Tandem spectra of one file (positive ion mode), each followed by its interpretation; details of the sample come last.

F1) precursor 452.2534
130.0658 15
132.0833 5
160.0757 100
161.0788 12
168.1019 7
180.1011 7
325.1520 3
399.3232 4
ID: Tentative composition C26H34N3O4+. Eluted at 7.0 min.
Annotated peaks: 130.0658: C9H8N+; 160.0757: C10H10NO+; 168.1019: C9H14NO2+; 180.1011: C10H14NO2+

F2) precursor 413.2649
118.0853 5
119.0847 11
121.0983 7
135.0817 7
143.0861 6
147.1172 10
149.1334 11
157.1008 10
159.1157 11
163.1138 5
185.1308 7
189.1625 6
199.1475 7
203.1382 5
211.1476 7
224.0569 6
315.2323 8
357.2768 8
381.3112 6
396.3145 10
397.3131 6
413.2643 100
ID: [M+Na]+ of C24H38O4; probably CC(CCC(=O)O)C1CCC2C3CC(=O)C4CC(O)CCC4(C)C3CCC12C or a near isomer. Likely class: Steroids and steroid derivatives. Eluted at 7.0 min.
Ranked candidates for C24H38O4 [M+Na]+: Apocholic acid, CC(CCC(=O)O)C1CCC2=C3CCC4CC(O)CCC4(C)C3CC(O)C21C: 30%; CC(CCC(=O)O)C1CCC2C3CC(=O)C4CC(O)CCC4(C)C3CCC12C: 15%; COC(=O)CC(C)C1CCC2C3C(O)CC4CC(=O)CCC4(C)C3CCC12C: 14%; 7alpha-hydroxy-3-oxo-5beta-cholan-24-oate, CC(CCC(=O)O)C1CCC2C3C(O)CC4CC(=O)CCC4(C)C3CCC12C: 10%; COC(=O)CCCC1CCC2C3CC(=O)C4CC(O)CCC4(C)C3CCC12C: 3%; something else: 28%
Annotated peaks: 119.0847: C9H11+; 135.0817: C9H11O+; 143.0861: C11H11+; 147.1172: C11H15+; 149.1334: C11H17+; 157.1008: C12H13+; 199.1475: C15H19+; 211.1476: C16H19+; 315.2323: C21H31O2+ (C3H7NaO2 lost); 413.2643: precursor

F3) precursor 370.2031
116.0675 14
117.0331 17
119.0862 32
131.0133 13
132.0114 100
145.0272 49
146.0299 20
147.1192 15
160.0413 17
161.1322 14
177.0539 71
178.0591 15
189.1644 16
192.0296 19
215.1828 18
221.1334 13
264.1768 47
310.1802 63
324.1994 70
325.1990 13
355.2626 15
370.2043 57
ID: Tentative composition C19H32NO4S+. Eluted at 7.0 min.
Annotated peaks: 117.0331: C8H5O+; 119.0862: C9H11+; 132.0114: C4H6NO2S+; 147.1192: C8H19S+; 161.1322: C12H17+; 177.0539: C10H9O3+; 189.1644: C14H21+; 215.1828: C13H27S+; 221.1334: C17H17+; 264.1768: C16H26NS+; 324.1994: C18H30NO2S+ (CH2O2 lost); 370.2043: precursor

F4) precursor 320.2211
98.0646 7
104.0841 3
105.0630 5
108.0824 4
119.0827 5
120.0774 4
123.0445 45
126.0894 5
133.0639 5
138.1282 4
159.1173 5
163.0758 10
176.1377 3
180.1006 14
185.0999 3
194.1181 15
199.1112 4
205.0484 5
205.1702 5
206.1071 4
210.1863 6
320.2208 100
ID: C19H30NO3+; most likely C19H29NO3 as [M+H]+. No structure assigned. Eluted at 7.0 min.
Annotated peaks: 123.0445: C7H7O2+; 133.0639: C9H9O+; 138.1282: C9H16N+; 159.1173: C12H15+; 163.0758: C10H11O2+; 180.1006: C10H14NO2+; 194.1181: C11H16NO2+; 210.1863: C13H24NO+; 320.2208: precursor

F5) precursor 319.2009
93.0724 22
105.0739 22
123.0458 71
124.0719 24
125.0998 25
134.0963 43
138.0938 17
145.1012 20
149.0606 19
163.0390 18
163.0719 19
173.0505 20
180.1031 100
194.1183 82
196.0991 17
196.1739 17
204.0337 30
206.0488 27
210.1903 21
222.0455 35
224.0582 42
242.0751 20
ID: C18H27N2O3+; most likely C18H26N2O3 as [M+H]+. No structure assigned. Some main peaks are unassigned, so the spectrum may be mixed. Eluted at 7.0 min.

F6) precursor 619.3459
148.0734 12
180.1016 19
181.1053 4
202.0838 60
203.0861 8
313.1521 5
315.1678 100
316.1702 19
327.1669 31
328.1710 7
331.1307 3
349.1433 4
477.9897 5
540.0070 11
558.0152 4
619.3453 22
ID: Likely Stercobilinogen, CCC1C(=O)NC(Cc2[nH]c(Cc3[nH]c(CC4NC(=O)C(C)C4CC)c(C)c3CCC(=O)O)c(CCC(=O)O)c2C)C1C (C33H48N4O6, [M+Na]+). Eluted at 7.1 min.
Ranked candidates for C33H48N4O6 [M+Na]+: Stercobilinogen, CCC1C(=O)NC(Cc2[nH]c(Cc3[nH]c(CC4NC(=O)C(C)C4CC)c(C)c3CCC(=O)O)c(CCC(=O)O)c2C)C1C: 74%; something else: 26%
Annotated peaks: 148.0734: C7H11NNaO+; 180.1016: C10H14NO2+; 619.3453: precursor

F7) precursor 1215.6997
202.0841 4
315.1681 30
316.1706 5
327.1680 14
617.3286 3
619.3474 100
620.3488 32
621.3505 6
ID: Tentative composition C66H96N8NaO12+. Some main peaks are unassigned, so the spectrum may be mixed. Eluted at 7.1 min.

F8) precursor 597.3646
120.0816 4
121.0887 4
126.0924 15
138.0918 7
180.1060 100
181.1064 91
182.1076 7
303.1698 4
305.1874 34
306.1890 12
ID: Ion formula C33H49N4O6+; adduct and structure open. Eluted at 7.1 min.
Annotated peaks: 120.0816: C8H10N+; 126.0924: C7H12NO+; 138.0918: C8H12NO+; 181.1064: C7H17O5+; 305.1874: C17H25N2O3+

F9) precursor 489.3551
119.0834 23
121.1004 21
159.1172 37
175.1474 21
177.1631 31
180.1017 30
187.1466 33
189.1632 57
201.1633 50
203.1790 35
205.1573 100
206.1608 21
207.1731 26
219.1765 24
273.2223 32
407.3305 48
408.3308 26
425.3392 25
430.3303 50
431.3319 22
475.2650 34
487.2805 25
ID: Neutral losses: CH2O2 + H2O to 425.3392. Fragments with one fitting formula: 159.1172 C12H15+. Eluted at 7.1 min.

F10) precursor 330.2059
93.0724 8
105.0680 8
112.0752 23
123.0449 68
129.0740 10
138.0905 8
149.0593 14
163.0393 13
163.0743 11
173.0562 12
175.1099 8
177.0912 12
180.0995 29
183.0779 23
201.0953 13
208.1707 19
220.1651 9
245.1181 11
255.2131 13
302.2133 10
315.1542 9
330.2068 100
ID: C20H28NO3+; most likely C20H27NO3 as [M+H]+. No structure assigned. Eluted at 7.2 min.

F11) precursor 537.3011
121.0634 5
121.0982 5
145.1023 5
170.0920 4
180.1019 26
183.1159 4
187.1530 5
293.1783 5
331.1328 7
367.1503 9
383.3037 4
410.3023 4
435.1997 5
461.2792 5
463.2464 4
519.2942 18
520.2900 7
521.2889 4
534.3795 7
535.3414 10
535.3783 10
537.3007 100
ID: Neutral losses: H2O to 519.2942. Fragments with one fitting formula: 145.1023 C11H13+. Eluted at 7.2 min.

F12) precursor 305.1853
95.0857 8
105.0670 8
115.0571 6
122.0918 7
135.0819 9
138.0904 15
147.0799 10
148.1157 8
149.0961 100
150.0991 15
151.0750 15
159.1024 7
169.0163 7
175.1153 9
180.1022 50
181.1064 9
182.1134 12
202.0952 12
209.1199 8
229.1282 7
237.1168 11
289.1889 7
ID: Tentative composition C17H25N2O3+. Eluted at 7.2 min.
Annotated peaks: 95.0857: C7H11+; 105.0670: C3H9N2O2+; 138.0904: C8H12NO+; 147.0799: C10H11O+; 149.0961: C10H13O+; 151.0750: C9H11O2+; 159.1024: C8H15O3+; 180.1022: C10H14NO2+

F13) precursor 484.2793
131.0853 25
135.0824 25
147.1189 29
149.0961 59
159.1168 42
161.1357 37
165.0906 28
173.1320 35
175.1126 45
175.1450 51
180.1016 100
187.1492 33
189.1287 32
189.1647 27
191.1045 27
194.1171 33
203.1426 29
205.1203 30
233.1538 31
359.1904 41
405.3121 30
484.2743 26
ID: Candidate ion formulas, none certain: C27H38N3O5+ 0.14. Fragments with one fitting formula: 159.1168 C12H15+, 131.0853 C10H11+. Eluted at 7.3 min.

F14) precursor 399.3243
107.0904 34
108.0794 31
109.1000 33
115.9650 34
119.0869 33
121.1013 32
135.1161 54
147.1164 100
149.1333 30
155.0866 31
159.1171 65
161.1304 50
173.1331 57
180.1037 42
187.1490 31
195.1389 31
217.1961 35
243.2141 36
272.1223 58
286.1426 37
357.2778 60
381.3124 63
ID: Ion formula C27H43O2+; adduct and structure open. Eluted at 7.3 min.

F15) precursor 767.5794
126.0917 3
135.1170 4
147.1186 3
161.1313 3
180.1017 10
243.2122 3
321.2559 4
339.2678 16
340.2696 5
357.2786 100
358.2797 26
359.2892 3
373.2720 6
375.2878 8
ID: [M+H]+ of C48H78O7; a weak lead is CC(CCC(=O)OC1CCC2(C)C(CCC3C2CC(O)C2(C)C(C(C)CCC(=O)O)CCC32)C1)C1CCC2C3CCC4CC(O)CCC4(C)C3CC(O)C12C or something close to it. Eluted at 7.4 min.
Ranked candidates for C48H78O7 [M+H]+: CC(CCC(=O)OC1CCC2(C)C(C1)CC(O)C1C2CCC2(C)C(C(C)CCC(=O)O)CCC12)C1CCC2C3C(O)CC4CC(O)CCC4(C)C3CCC12C: 12%; CC(CCC(=O)OC1CCC2(C)C(CCC3C2CC(O)C2(C)C(C(C)CCC(=O)O)CCC32)C1)C1CCC2C3CCC4CC(O)CCC4(C)C3CC(O)C12C: 8%; CC(CCC(=O)O)C1CCC2C3C(O)CC4CC(OC(=O)CCC(C)C5CCC6C7CCC8CC(O)CCC8(C)C7CC(O)C56C)CCC4(C)C3CCC12C: 3%; CC(CCC(=O)OC1CCC2(C)C(C1)CC(O)C1C2CCC2(C)C(C(C)CCC(=O)O)CCC12)C1CCC2C3CC(O)C4CC(O)CCC4(C)C3CCC12C: 3%; CC(CCC(=O)OC1CC2CC(O)CCC2(C)C2CCC3(C)C(C(C)CCC(=O)O)CCC3C12)C1CCC2C3C(O)CC4CC(O)CCC4(C)C3CCC12C: 3%; something else: 71%
Annotated peaks: 339.2678: C24H35O+; 357.2786: C24H37O2+; 373.2720: C24H37O3+; 375.2878: C24H39O3+

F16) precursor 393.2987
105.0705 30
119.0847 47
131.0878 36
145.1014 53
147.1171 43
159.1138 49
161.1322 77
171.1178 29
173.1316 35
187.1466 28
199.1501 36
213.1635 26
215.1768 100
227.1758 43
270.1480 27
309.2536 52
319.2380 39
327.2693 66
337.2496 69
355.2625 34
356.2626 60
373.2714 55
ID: Ion formula C24H41O4+; adduct and structure open. Some main peaks are unassigned, so the spectrum may be mixed. Eluted at 7.4 min.

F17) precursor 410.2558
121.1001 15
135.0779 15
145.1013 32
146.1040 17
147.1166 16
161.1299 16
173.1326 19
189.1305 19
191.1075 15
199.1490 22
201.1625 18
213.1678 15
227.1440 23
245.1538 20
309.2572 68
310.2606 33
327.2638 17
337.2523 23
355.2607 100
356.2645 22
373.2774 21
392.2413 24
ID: Fragments with one fitting formula: 173.1326 C13H17+, 147.1166 C11H15+, 145.1013 C11H13+. Eluted at 7.5 min.

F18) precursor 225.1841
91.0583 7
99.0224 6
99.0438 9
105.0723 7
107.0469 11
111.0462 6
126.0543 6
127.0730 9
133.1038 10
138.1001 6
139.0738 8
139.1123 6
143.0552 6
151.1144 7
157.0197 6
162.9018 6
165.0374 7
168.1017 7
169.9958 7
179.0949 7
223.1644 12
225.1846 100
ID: Tentative composition C14H25O2+. Eluted at 7.6 min.

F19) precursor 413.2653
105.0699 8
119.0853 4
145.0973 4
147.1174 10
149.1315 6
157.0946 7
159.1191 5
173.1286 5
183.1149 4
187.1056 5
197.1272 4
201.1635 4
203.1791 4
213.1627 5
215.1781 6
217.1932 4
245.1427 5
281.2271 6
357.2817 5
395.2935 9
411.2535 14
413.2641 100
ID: Tentative composition C24H38NaO4+. Eluted at 7.6 min.

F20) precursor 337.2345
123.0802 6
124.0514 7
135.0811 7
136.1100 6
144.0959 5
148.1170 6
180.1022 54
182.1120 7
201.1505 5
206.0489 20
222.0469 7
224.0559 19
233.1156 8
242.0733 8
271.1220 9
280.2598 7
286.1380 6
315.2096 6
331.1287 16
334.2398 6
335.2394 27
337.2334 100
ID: Fragments with one fitting formula: 135.0811 C9H11O+. Eluted at 7.7 min.

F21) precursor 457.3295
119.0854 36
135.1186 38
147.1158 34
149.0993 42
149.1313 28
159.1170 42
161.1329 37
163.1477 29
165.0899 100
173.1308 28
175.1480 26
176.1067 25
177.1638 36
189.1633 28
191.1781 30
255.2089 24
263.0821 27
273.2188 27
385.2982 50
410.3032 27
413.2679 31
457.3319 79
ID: Tentative composition C29H45O4+. Eluted at 7.7 min.
Annotated peaks: 119.0854: C9H11+; 147.1158: C11H15+; 149.1313: C11H17+; 159.1170: C12H15+; 161.1329: C12H17+; 163.1477: C12H19+; 165.0899: C10H13O2+; 175.1480: C13H19+; 177.1638: C13H21+; 189.1633: C14H21+; 191.1781: C14H23+; 255.2089: C19H27+; 413.2679: C26H37O4+ (C3H8 lost); 457.3319: precursor

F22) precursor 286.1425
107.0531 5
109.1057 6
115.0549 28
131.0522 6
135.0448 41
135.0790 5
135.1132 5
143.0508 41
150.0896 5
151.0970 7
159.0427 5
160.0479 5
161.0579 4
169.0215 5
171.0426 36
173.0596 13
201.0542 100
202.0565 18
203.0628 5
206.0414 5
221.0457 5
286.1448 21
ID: Ion formula C17H20NO3+; adduct and structure open. A better scan would help confirm this. Eluted at 7.7 min.
Annotated peaks: 115.0549: C9H7+; 135.0448: C8H7O2+; 173.0596: C11H9O2+; 201.0542: C12H9O3+ (C5H11N lost); 286.1448: precursor

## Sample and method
Organism: Homo sapiens
Acquired on: maXis
Preparation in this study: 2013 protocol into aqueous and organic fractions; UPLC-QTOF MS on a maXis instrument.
Method: aqueous extract, maXis
Material: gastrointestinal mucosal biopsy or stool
Title: Human dataset
Repository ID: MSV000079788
